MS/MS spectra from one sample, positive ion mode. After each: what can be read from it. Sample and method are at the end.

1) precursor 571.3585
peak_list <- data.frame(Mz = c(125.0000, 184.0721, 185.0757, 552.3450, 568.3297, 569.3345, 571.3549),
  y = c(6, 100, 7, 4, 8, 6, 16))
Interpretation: Likely the lipid LPC 22:5 or its isomer PC O-22:5 (C30H52NO7P, [M+H]+). What was isolated is the M+1 isotope of that ion. Retention 457 s.

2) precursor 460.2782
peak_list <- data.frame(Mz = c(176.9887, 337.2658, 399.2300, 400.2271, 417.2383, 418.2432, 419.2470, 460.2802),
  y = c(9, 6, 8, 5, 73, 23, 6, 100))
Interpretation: A weak lead: LPE O-16:1, C21H44NO6P, [M+Na]+. Retention 475 s.
Fragment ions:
460.2802: precursor
417.2383: C19H39NaO6P+ (loss of C2H5N)
399.2300: C19H37NaO5P+ (loss of C2H7NO)

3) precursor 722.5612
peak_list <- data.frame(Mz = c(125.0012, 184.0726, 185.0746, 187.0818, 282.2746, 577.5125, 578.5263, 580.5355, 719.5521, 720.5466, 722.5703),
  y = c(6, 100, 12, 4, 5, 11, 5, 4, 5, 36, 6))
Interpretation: Likely the lipid PC 31:0 (C39H78NO8P, [M+H]+). What was isolated is the M+2 isotope of that ion. Retention 618 s.

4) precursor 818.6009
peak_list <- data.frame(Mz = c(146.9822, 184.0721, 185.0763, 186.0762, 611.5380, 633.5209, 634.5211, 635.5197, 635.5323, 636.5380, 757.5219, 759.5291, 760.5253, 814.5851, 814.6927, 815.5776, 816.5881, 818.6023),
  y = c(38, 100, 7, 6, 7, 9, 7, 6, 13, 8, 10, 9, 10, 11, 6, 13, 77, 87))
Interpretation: Tentative composition C48H85NO7P+. A better scan would help confirm this. Retention 625 s.

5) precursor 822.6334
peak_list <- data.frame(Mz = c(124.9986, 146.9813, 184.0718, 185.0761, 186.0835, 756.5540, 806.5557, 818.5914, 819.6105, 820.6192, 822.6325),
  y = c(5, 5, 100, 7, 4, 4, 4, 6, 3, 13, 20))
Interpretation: Likely formula C48H88NO7P ([M+H]+, ion C48H89NO7P+). Likely class: Glycerophospholipids. A better scan would help confirm this. Retention 683 s.

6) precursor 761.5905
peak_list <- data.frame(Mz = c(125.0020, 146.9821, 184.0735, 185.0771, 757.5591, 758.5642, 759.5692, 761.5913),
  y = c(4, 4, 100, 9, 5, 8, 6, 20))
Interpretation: Likely the lipid PC 34:1 (C42H82NO8P, [M+H]+). What was isolated is the M+1 isotope of that ion. Retention 687 s.

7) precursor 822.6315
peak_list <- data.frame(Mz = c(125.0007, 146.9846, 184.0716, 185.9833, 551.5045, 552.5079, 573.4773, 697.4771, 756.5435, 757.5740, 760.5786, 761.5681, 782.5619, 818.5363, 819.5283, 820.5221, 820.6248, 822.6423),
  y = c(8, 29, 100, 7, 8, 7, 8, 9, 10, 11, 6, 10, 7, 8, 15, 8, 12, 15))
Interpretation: Likely formula C48H88NO7P ([M+H]+, ion C48H89NO7P+). Likely class: Glycerophospholipids. A better scan would help confirm this. Retention 729 s.
Fragment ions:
822.6423: precursor
552.5079: C38H66NO+
551.5045: C35H67O4+

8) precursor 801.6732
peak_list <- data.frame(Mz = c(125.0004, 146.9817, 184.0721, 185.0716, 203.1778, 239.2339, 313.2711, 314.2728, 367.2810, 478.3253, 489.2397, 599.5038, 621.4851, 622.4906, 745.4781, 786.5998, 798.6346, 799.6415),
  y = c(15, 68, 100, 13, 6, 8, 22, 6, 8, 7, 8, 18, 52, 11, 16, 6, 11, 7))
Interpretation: Likely the lipid SM 41:2;O2 (C46H91N2O6P, [M+H]+). What was isolated is the M+2 isotope of that ion. Retention 942 s.

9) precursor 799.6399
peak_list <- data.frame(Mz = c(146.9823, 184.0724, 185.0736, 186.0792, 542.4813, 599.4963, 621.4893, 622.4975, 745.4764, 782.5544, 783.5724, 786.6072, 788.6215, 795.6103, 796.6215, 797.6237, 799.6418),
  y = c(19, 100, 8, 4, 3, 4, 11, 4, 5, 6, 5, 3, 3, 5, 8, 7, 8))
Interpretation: Likely the lipid PC O-38:3 (C46H88NO7P, [M+H]+). What was isolated is the M+1 isotope of that ion. Retention 943 s.

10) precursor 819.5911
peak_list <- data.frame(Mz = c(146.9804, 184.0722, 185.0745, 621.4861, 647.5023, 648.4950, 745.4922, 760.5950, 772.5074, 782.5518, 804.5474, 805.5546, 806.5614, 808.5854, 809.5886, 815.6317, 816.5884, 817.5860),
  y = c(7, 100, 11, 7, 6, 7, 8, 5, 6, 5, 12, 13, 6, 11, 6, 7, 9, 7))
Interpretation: Likely the lipid SM 42:7;O3 (C47H83N2O7P, [M+H]+). Retention 954 s.
Fragment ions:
648.4950: C35H71NO7P+

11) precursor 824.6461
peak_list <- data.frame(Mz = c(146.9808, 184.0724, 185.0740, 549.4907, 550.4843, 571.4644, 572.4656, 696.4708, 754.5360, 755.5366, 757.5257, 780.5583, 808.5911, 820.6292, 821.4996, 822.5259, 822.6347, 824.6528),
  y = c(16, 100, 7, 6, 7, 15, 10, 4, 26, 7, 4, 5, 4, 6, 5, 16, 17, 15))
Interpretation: A weak lead: PC O-40:5, C48H88NO7P, [M+H]+. What was isolated is the M+2 isotope of that ion. Retention 995 s.

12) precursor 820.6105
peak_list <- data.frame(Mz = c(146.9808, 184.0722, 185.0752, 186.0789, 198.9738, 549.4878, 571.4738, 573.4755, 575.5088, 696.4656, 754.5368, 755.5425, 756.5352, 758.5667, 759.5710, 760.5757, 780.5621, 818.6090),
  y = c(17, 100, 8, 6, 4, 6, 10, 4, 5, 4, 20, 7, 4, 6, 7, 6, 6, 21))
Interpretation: Likely the lipid PC O-40:7 (C48H84NO7P, [M+H]+). What was isolated is the M+2 isotope of that ion. Retention 998 s.

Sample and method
Organism or sample type: Homo sapiens
Acquired on: maXis
Sample metadata: material: lung tissue; extract: ethyl acetate:methanol:water 2:2:1; clinical group: cystic fibrosis
Data set: Cystic Fibrosis Human lung tissue
